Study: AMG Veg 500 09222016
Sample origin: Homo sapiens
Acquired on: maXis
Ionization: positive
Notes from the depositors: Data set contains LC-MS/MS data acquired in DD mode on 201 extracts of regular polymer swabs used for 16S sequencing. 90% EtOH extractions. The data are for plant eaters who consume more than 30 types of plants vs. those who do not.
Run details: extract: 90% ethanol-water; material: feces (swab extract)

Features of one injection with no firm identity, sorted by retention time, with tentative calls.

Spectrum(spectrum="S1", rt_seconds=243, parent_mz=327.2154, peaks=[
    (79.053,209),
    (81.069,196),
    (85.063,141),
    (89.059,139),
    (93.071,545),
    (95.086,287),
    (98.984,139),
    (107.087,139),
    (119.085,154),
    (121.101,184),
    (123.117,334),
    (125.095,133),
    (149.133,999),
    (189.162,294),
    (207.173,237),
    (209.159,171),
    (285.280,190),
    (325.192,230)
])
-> The ion is C18H31O5+. A better scan would help confirm this.

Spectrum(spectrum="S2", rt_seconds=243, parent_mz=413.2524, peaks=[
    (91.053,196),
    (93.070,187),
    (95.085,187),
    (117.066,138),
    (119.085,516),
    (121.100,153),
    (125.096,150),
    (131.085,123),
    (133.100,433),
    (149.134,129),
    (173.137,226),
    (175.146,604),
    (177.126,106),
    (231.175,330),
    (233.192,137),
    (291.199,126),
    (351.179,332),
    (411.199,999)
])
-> Low-mass fragments fit 133.100 C10H13+, 131.085 C10H11+, 121.100 C9H13+, 119.085 C9H11+, 95.085 C7H11+, 91.053 C7H7+.

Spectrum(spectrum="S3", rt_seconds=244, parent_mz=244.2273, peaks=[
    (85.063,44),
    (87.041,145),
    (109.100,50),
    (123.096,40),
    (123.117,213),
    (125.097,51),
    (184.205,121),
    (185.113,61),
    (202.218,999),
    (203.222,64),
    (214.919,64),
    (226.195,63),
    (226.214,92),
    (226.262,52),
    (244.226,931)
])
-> Best ion formula, uncertain: C14H30NO2+. A better scan would help confirm this.

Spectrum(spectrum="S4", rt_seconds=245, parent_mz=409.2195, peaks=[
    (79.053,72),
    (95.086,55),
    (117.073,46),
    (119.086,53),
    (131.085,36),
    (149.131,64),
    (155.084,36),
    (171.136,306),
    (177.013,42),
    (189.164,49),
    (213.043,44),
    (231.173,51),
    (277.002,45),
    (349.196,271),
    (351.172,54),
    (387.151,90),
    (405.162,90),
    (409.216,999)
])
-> Best ion formula, uncertain: C20H34NaO7+.

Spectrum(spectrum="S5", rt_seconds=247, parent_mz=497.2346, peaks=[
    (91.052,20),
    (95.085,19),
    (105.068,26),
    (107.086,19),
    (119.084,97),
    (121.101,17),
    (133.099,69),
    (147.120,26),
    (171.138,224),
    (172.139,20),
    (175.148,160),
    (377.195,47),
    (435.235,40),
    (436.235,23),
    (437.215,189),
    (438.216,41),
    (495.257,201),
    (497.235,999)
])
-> Best ion formula, uncertain: C23H38NaO10+. This ion alone may not settle the call.

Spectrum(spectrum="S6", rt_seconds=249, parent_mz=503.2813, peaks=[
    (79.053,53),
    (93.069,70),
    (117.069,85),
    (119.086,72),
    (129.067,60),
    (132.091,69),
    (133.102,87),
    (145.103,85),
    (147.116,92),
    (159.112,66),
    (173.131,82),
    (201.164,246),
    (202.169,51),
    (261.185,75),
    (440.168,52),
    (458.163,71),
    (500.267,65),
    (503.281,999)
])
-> Low-mass fragments fit 173.131 C13H17+, 159.112 C7H15N2O2+, 147.116 C11H15+, 117.069 C9H9+, 93.069 C7H9+.

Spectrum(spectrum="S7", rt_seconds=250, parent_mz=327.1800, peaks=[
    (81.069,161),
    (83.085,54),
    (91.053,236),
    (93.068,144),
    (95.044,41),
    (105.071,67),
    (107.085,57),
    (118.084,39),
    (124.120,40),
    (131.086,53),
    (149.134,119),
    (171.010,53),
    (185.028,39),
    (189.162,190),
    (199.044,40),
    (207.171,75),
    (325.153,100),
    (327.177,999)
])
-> Best ion formula, uncertain: C17H27O6+.

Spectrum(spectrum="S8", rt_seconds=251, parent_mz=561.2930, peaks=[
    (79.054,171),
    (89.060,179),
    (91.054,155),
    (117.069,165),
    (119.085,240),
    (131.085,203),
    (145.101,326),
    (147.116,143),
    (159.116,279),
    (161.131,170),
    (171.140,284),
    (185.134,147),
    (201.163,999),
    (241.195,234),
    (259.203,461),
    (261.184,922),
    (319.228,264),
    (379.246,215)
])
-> Low-mass fragments fit 161.131 C12H17+, 159.116 C12H15+, 147.116 C11H15+, 131.085 C10H11+, 119.085 C9H11+, 117.069 C9H9+, 91.054 C7H7+, 89.060 C4H9O2+, 79.054 C6H7+.

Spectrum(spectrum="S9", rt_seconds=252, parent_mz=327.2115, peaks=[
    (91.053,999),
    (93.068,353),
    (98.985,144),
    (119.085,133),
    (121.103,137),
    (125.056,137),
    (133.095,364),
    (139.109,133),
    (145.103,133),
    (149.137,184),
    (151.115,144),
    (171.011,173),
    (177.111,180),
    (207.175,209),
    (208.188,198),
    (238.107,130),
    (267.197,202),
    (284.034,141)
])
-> Low-mass fragments fit 119.085 C9H11+, 91.053 C7H7+.

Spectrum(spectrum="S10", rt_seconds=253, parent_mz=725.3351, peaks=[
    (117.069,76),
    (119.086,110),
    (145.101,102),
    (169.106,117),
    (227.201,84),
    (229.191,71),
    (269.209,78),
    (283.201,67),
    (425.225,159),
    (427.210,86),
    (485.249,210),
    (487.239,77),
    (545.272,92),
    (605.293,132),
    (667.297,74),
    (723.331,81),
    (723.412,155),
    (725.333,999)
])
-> Mass differences fit C6H12O6 to 545.272. Low-mass fragments fit 145.101 C11H13+, 117.069 C9H9+.

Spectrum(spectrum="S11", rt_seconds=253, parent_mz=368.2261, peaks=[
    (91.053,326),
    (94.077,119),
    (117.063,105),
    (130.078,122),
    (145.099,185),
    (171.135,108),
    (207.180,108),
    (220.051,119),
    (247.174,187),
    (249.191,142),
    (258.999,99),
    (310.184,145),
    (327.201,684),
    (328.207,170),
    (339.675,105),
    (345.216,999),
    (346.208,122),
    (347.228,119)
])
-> Unknown.

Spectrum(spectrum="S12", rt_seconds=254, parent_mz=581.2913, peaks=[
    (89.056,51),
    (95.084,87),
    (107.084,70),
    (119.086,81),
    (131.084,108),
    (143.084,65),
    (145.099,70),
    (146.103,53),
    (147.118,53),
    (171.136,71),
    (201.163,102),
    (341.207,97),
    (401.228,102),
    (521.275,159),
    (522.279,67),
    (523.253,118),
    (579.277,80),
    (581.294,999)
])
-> Best ion formula, uncertain: C28H46NaO11+. A better scan would help confirm this.

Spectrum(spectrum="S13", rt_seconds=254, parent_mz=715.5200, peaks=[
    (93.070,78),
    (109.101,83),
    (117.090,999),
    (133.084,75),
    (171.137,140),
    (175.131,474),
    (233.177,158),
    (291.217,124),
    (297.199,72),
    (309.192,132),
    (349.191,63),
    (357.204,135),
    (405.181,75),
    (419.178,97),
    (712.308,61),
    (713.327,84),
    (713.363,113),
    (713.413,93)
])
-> Best ion formula, uncertain: C36H75O13+. Estimated probability 0.86.
Peak formulas, by exact mass: 93.070 = C7H9+; 109.101 = C8H13+; 117.090 = C6H13O2+; 133.084 = C6H13O3+; 171.137 = C10H19O2+; 175.131 = C9H19O3+; 357.204 = C22H29O4+
Structure candidates for C36H74O13 [M+H]+, most likely first: PPG (12), CC(O)COC(C)COC(C)COC(C)COC(C)COC(C)COC(C)COC(C)COC(C)COC(C)COC(C)COC(C)CO, p=0.30; OCCCOCCCOCCCOCCCOCCCOCCCOCCCOCCCOCCCOCCCOCCCOCCCO, p=0.04; not listed, p=0.66

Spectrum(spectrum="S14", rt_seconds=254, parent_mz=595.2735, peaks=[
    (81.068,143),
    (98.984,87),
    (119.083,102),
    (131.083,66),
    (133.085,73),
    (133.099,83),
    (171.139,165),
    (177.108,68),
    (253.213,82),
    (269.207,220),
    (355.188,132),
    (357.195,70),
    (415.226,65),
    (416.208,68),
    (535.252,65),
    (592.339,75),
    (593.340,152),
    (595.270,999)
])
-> Mass differences fit C2H4O2 to 535.252.

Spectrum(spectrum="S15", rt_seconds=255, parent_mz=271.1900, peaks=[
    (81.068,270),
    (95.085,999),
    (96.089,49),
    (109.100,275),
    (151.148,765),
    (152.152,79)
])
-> C15H27O4+; most likely C15H26O4 as [M+H]+. No structure assigned. Estimated probability 0.88.
Peak formulas, by exact mass: 95.085 = C7H11+; 109.100 = C8H13+; 151.148 = C11H19+

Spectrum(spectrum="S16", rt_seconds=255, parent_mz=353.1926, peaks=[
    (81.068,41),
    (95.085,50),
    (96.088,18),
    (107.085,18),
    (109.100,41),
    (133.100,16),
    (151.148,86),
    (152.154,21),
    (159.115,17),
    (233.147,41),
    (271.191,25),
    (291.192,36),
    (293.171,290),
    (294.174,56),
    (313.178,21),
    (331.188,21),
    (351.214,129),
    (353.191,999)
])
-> Best ion formula, uncertain: C17H30NaO6+. A better scan would help confirm this. Estimated probability 0.77.
Peak formulas, by exact mass: 95.085 = C7H11+; 107.085 = C8H11+; 109.100 = C8H13+; 133.100 = C10H13+; 151.148 = C11H19+; 159.115 = C12H15+; 291.192 = C16H28NaO3+ (CH2O3 lost); 293.171 = C15H26NaO4+ (C2H4O2 lost); 353.191 = precursor

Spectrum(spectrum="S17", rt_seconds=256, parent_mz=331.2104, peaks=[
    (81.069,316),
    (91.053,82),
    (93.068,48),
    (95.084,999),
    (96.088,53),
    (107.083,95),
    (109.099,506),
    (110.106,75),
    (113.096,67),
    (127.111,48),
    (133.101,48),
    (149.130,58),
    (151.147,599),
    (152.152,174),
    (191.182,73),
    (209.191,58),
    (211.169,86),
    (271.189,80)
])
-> Best ion formula, uncertain: C17H31O6+. Estimated probability 0.68.
Peak formulas, by exact mass: 81.069 = C6H9+; 91.053 = C7H7+; 95.084 = C7H11+; 113.096 = C7H13O+; 127.111 = C8H15O+; 133.101 = C10H13+; 151.147 = C11H19+; 211.169 = C13H23O2+; 271.189 = C15H27O4+ (C2H4O2 lost)

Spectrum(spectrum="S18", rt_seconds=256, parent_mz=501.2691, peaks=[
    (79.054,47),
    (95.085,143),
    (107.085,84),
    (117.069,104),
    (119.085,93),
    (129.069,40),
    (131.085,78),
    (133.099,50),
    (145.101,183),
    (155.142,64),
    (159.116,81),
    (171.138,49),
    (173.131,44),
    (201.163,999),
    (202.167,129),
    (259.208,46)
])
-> Best ion formula, uncertain: C25H41O10+. Estimated probability 0.88.
Peak formulas, by exact mass: 79.054 = C6H7+; 95.085 = C7H11+; 107.085 = C8H11+; 117.069 = C9H9+; 119.085 = C9H11+; 129.069 = C10H9+; 131.085 = C10H11+; 145.101 = C11H13+; 155.142 = C10H19O+; 159.116 = C12H15+; 171.138 = C10H19O2+; 173.131 = C13H17+; 201.163 = C15H21+

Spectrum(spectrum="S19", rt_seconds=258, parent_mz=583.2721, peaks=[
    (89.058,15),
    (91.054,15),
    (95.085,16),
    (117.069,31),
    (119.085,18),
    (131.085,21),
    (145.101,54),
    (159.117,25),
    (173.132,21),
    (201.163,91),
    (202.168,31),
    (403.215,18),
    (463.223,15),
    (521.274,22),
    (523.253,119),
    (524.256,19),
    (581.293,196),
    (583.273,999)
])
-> Low-mass fragments fit 173.132 C13H17+, 159.117 C12H15+, 131.085 C10H11+, 119.085 C9H11+, 117.069 C9H9+, 95.085 C7H11+, 91.054 C7H7+.

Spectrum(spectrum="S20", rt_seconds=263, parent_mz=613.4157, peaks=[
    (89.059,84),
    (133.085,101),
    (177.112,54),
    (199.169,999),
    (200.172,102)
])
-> Best ion formula, uncertain: C30H61O12+. Likely class: Fatty Acyls. Estimated probability 0.83.
Peak formulas, by exact mass: 89.059 = C4H9O2+; 133.085 = C6H13O3+; 177.112 = C8H17O4+; 199.169 = C12H23O2+

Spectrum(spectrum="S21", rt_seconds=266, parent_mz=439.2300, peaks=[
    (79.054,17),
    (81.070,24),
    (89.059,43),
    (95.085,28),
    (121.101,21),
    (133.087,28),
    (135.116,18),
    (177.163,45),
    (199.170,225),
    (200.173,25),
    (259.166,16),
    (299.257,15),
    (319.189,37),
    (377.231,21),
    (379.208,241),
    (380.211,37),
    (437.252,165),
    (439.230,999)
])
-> C21H36NaO8+; most likely C21H36O8 as [M+Na]+. No structure assigned.

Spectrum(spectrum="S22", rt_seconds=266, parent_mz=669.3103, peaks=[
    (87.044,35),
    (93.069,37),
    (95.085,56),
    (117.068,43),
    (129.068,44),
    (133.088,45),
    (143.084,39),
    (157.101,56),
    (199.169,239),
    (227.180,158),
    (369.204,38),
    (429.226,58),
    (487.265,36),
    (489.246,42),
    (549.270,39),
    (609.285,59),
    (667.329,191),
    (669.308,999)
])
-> Best ion formula, uncertain: C33H49O14+. Estimated probability 0.59.
Peak formulas, by exact mass: 87.044 = C4H7O2+; 93.069 = C7H9+; 95.085 = C7H11+; 117.068 = C9H9+; 129.068 = C10H9+; 143.084 = C11H11+; 157.101 = C12H13+; 199.169 = C12H23O2+; 369.204 = C23H29O4+; 429.226 = C25H33O6+; 487.265 = C28H39O7+; 489.246 = C27H37O8+; 609.285 = C31H45O12+ (C2H4O2 lost); 669.308 = precursor

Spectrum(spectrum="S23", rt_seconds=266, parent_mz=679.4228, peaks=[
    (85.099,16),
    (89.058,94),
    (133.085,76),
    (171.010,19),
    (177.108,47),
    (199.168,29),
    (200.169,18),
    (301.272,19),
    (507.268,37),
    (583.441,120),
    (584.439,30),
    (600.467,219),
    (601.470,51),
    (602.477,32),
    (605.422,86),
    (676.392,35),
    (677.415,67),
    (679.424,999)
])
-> Best ion formula, uncertain: C32H64NaO13+. This ion alone may not settle the call.

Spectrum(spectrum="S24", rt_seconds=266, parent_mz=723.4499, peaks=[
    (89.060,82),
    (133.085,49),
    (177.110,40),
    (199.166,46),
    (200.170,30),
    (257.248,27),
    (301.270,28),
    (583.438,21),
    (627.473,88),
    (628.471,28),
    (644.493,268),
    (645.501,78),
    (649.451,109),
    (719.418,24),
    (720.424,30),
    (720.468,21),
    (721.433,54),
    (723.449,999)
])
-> Best ion formula, uncertain: C34H68NaO14+. This ion alone may not settle the call.

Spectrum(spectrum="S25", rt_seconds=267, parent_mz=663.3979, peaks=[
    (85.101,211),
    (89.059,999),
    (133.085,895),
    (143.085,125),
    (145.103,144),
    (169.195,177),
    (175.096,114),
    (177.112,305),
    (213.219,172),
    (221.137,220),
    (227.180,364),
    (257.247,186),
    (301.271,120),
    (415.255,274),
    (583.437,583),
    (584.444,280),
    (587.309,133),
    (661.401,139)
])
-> C30H63O13S+; most likely C30H62O13S as [M+H]+. No structure assigned. Likely class: Organic sulfuric acids and derivatives. Estimated probability 0.81.
Peak formulas, by exact mass: 85.101 = C6H13+; 89.059 = C4H9O2+; 133.085 = C6H13O3+; 143.085 = C11H11+; 145.103 = C8H17S+; 175.096 = C8H15O4+; 221.137 = C10H21O5+; 257.247 = C16H33O2+; 301.271 = C18H37O3+; 583.437 = C30H63O10+ (SO3 lost)
Structure candidates for C30H62O13S [M+H]+, most likely first: CCCCCCCCCCCCOCCOCCOCCOCCOCCOCCOCCOCCOCCOS(=O)(=O)O, p=0.25; not listed, p=0.75
